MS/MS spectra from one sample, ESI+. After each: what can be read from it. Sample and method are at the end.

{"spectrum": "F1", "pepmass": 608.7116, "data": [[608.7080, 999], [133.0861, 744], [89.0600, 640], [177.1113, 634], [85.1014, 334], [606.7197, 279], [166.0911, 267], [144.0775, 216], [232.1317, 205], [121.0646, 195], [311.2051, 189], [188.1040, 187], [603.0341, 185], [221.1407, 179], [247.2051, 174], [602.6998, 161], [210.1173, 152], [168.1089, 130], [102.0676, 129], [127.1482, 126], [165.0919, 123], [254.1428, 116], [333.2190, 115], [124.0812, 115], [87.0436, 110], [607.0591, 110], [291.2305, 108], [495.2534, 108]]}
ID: Low-mass fragments fit 133.0861 C6H13O3+, 127.1482 C9H19+, 89.0600 C4H9O2+, 87.0436 C4H7O2+, 85.1014 C6H13+. Commonly read as 133.0861 (polyethylene glycol unit), 89.0600 (polyethylene glycol unit), though other structures fit. It comes off at 6.1 min.

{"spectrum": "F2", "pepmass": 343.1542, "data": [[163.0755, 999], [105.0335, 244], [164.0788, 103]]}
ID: Likely Di(propylene glycol) dibenzoate, CC(COCC(C)OC(=O)c1ccccc1)OC(=O)c1ccccc1 or a close isomer (C20H22O5, [M+H]+). Likely class: Benzene and substituted derivatives. Confidence 0.84. It comes off at 6.0 min.
Possible structures for C20H22O5 [M+H]+ (probability): Di(propylene glycol) dibenzoate, CC(COCC(C)OC(=O)c1ccccc1)OC(=O)c1ccccc1, p=34%; 2-(2-benzoyloxypropoxy)propyl benzoate, CC(COC(=O)c1ccccc1)OCC(C)OC(=O)c1ccccc1, p=11%; 3-(3-benzoyloxypropoxy)propyl benzoate, O=C(OCCCOCCCOC(=O)c1ccccc1)c1ccccc1, p=10%; 2-(1-benzoyloxypropan-2-yloxy)propyl benzoate, CC(COC(=O)c1ccccc1)OC(C)COC(=O)c1ccccc1, p=9%; something else, p=36%
Peak assignments: 105.0335: C7H5O+; 163.0755: C10H11O2+

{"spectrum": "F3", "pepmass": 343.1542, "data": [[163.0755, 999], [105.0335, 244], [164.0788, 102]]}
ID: Likely Di(propylene glycol) dibenzoate, CC(COCC(C)OC(=O)c1ccccc1)OC(=O)c1ccccc1 or a close isomer (C20H22O5, [M+H]+). Likely class: Benzene and substituted derivatives. Confidence 0.84. It comes off at 6.0 min.
Possible structures for C20H22O5 [M+H]+ (probability): Di(propylene glycol) dibenzoate, CC(COCC(C)OC(=O)c1ccccc1)OC(=O)c1ccccc1, p=34%; 2-(2-benzoyloxypropoxy)propyl benzoate, CC(COC(=O)c1ccccc1)OCC(C)OC(=O)c1ccccc1, p=11%; 3-(3-benzoyloxypropoxy)propyl benzoate, O=C(OCCCOCCCOC(=O)c1ccccc1)c1ccccc1, p=10%; 2-(1-benzoyloxypropan-2-yloxy)propyl benzoate, CC(COC(=O)c1ccccc1)OC(C)COC(=O)c1ccccc1, p=9%; something else, p=36%
Peak assignments: 105.0335: C7H5O+; 163.0755: C10H11O2+

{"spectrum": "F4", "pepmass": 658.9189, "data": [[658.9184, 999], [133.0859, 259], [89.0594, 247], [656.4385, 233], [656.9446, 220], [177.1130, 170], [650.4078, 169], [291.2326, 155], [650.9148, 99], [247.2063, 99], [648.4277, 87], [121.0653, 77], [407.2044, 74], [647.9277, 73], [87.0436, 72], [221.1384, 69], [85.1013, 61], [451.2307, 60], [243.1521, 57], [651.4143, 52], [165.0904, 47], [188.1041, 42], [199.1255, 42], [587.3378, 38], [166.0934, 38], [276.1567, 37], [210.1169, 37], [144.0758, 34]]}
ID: Low-mass fragments fit 144.0758 C5H10N3O2+, 133.0859 C6H13O3+, 121.0653 C8H9O+, 89.0594 C4H9O2+, 87.0436 C4H7O2+, 85.1013 C6H13+. Commonly read as 133.0859 (polyethylene glycol unit), 89.0594 (polyethylene glycol unit), though other structures fit. It comes off at 6.2 min.

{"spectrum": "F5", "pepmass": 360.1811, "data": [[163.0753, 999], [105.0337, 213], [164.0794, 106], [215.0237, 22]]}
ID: [M+NH4]+ of C20H22O5; best candidate, uncertain: Di(propylene glycol) dibenzoate, CC(COCC(C)OC(=O)c1ccccc1)OC(=O)c1ccccc1. Likely class: Benzene and substituted derivatives. Confidence 0.51. It comes off at 6.0 min.
Possible structures for C20H22O5 [M+NH4]+ (probability): Di(propylene glycol) dibenzoate, CC(COCC(C)OC(=O)c1ccccc1)OC(=O)c1ccccc1, p=51%; 2-(2-benzoyloxypropoxy)propyl benzoate, CC(COC(=O)c1ccccc1)OCC(C)OC(=O)c1ccccc1, p=14%; 2-(1-benzoyloxypropan-2-yloxy)propyl benzoate, CC(COC(=O)c1ccccc1)OC(C)COC(=O)c1ccccc1, p=6%; 3-(3-benzoyloxypropoxy)propyl benzoate, O=C(OCCCOCCCOC(=O)c1ccccc1)c1ccccc1, p=4%; something else, p=25%
Peak assignments: 105.0337: C7H5O+; 163.0753: C10H11O2+

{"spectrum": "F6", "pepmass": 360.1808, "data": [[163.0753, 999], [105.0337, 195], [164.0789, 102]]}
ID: [M+NH4]+ of C20H22O5; best candidate, uncertain: Di(propylene glycol) dibenzoate, CC(COCC(C)OC(=O)c1ccccc1)OC(=O)c1ccccc1. Likely class: Benzene and substituted derivatives. Confidence 0.51. It comes off at 6.0 min.
Possible structures for C20H22O5 [M+NH4]+ (probability): Di(propylene glycol) dibenzoate, CC(COCC(C)OC(=O)c1ccccc1)OC(=O)c1ccccc1, p=51%; 2-(2-benzoyloxypropoxy)propyl benzoate, CC(COC(=O)c1ccccc1)OCC(C)OC(=O)c1ccccc1, p=14%; 2-(1-benzoyloxypropan-2-yloxy)propyl benzoate, CC(COC(=O)c1ccccc1)OC(C)COC(=O)c1ccccc1, p=6%; 3-(3-benzoyloxypropoxy)propyl benzoate, O=C(OCCCOCCCOC(=O)c1ccccc1)c1ccccc1, p=4%; something else, p=25%
Peak assignments: 105.0337: C7H5O+; 163.0753: C10H11O2+

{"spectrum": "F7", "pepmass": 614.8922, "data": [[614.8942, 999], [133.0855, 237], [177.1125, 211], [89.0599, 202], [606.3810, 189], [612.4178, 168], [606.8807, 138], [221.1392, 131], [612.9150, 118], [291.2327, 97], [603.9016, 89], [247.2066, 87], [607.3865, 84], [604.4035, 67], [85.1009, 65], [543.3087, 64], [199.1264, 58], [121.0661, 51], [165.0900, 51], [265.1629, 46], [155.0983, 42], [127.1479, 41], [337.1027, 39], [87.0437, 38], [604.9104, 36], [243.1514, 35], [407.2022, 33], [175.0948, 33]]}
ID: Low-mass fragments fit 127.1479 C9H19+, 89.0599 C4H9O2+, 87.0437 C4H7O2+, 85.1009 C6H13+. Commonly read as 89.0599 (polyethylene glycol unit), though other structures fit. It comes off at 6.2 min.

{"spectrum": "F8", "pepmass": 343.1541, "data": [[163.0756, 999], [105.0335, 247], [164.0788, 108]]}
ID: Likely Di(propylene glycol) dibenzoate, CC(COCC(C)OC(=O)c1ccccc1)OC(=O)c1ccccc1 or a close isomer (C20H22O5, [M+H]+). Likely class: Benzene and substituted derivatives. Confidence 0.84. It comes off at 5.9 min.
Possible structures for C20H22O5 [M+H]+ (probability): Di(propylene glycol) dibenzoate, CC(COCC(C)OC(=O)c1ccccc1)OC(=O)c1ccccc1, p=34%; 2-(2-benzoyloxypropoxy)propyl benzoate, CC(COC(=O)c1ccccc1)OCC(C)OC(=O)c1ccccc1, p=11%; 3-(3-benzoyloxypropoxy)propyl benzoate, O=C(OCCCOCCCOC(=O)c1ccccc1)c1ccccc1, p=10%; 2-(1-benzoyloxypropan-2-yloxy)propyl benzoate, CC(COC(=O)c1ccccc1)OC(C)COC(=O)c1ccccc1, p=9%; something else, p=36%
Peak assignments: 105.0335: C7H5O+; 163.0756: C10H11O2+

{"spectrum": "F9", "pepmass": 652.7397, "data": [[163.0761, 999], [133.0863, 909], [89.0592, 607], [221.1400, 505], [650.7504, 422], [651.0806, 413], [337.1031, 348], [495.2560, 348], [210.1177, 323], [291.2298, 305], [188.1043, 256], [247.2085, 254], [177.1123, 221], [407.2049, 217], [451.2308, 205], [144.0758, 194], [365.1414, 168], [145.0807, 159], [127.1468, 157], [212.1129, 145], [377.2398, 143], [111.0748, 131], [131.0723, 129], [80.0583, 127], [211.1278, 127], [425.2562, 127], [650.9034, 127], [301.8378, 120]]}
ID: Low-mass fragments fit 144.0758 C5H10N3O2+, 133.0863 C6H13O3+, 89.0592 C4H9O2+. Commonly read as 133.0863 (polyethylene glycol unit), 89.0592 (polyethylene glycol unit), though other structures fit. It comes off at 6.0 min.

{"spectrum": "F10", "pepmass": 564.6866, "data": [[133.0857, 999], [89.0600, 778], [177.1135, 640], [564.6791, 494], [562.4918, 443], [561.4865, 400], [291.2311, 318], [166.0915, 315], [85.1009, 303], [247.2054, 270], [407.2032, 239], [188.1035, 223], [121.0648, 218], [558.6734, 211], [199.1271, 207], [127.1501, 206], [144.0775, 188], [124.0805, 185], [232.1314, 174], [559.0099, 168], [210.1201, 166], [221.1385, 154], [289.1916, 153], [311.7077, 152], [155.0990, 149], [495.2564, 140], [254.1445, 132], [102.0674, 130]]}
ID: Low-mass fragments fit 121.0648 C8H9O+, 89.0600 C4H9O2+, 85.1009 C6H13+. Commonly read as 89.0600 (polyethylene glycol unit), though other structures fit. It comes off at 6.1 min.

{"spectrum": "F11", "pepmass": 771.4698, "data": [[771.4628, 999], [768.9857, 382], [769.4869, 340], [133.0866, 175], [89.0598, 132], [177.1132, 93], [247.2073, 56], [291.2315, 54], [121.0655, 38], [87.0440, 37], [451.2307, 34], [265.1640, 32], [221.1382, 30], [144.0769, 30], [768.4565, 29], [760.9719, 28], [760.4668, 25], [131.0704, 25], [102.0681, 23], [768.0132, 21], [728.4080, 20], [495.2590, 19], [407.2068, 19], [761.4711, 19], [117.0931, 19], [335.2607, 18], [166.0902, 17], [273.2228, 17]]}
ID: Low-mass fragments fit 133.0866 C6H13O3+, 131.0704 C6H11O3+, 121.0655 C8H9O+, 89.0598 C4H9O2+, 87.0440 C4H7O2+. Commonly read as 133.0866 (polyethylene glycol unit), 89.0598 (polyethylene glycol unit), though other structures fit. It comes off at 6.1 min.

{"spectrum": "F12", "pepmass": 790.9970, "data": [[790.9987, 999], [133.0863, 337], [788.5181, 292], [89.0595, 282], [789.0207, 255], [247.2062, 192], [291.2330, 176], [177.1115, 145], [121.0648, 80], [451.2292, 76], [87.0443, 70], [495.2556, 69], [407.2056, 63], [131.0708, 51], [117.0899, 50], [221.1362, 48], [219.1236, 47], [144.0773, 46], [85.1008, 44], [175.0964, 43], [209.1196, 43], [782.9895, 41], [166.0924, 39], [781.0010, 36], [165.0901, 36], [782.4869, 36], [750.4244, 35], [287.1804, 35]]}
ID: Low-mass fragments fit 133.0863 C6H13O3+, 131.0708 C6H11O3+, 121.0648 C8H9O+, 89.0595 C4H9O2+, 87.0443 C4H7O2+, 85.1008 C6H13+. Commonly read as 133.0863 (polyethylene glycol unit), 89.0595 (polyethylene glycol unit), though other structures fit. It comes off at 6.1 min.

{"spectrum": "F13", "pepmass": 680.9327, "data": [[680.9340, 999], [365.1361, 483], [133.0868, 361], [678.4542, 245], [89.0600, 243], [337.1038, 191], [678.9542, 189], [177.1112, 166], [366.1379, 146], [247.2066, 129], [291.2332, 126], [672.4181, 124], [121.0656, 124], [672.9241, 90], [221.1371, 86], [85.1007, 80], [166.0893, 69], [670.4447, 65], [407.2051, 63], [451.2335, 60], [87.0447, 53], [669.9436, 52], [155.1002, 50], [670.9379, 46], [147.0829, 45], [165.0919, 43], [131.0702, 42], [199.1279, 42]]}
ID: Low-mass fragments fit 131.0702 C6H11O3+, 89.0600 C4H9O2+, 87.0447 C4H7O2+, 85.1007 C6H13+. Commonly read as 89.0600 (polyethylene glycol unit), though other structures fit. It comes off at 6.2 min.

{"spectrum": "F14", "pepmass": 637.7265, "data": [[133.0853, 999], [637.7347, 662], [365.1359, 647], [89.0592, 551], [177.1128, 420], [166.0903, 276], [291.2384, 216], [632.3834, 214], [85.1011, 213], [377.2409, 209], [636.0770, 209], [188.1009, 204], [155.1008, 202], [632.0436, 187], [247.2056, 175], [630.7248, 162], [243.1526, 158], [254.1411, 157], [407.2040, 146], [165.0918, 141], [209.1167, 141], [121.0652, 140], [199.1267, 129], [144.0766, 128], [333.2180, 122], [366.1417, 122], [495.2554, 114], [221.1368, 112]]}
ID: Low-mass fragments fit 121.0652 C8H9O+, 89.0592 C4H9O2+, 85.1011 C6H13+. Commonly read as 89.0592 (polyethylene glycol unit), though other structures fit. It comes off at 6.0 min.

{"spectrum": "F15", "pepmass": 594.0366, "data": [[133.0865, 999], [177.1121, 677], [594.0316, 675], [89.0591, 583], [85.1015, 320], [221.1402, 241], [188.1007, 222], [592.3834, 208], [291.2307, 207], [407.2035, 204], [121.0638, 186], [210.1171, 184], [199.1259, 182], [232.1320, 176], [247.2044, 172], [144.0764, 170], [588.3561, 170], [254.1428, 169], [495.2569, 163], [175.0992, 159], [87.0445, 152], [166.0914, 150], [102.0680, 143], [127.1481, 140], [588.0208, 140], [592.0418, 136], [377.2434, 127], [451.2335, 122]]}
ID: Low-mass fragments fit 144.0764 C5H10N3O2+, 133.0865 C6H13O3+, 127.1481 C9H19+, 89.0591 C4H9O2+, 87.0445 C4H7O2+, 85.1015 C6H13+. Commonly read as 133.0865 (polyethylene glycol unit), 89.0591 (polyethylene glycol unit), though other structures fit. It comes off at 6.1 min.

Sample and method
Sample origin: Homo sapiens
Mass spectrometer: maXis
Material: feces
Study: Danone fermentation study
